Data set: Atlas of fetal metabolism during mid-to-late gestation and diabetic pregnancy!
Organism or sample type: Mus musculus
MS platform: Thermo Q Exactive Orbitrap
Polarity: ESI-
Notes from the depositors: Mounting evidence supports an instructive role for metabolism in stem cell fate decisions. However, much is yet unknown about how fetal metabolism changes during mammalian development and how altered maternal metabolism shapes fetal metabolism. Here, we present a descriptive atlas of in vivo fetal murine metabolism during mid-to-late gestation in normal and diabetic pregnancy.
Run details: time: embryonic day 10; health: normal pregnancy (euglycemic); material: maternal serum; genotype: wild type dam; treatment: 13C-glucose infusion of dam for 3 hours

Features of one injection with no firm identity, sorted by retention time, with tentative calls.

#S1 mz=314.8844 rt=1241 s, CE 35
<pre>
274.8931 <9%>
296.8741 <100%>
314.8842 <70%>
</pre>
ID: Reads as inorganic or metal-containing ion. A better scan would help confirm this.

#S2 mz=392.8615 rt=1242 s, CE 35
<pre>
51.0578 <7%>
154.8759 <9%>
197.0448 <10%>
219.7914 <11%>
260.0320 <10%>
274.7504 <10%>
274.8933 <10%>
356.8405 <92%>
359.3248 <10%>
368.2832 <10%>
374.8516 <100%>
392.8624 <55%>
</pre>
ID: Neutral losses: H2O to 374.8516, 2 H2O to 356.8405.

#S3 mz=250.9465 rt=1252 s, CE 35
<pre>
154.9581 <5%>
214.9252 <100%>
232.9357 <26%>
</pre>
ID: Reads as inorganic or metal-containing ion.
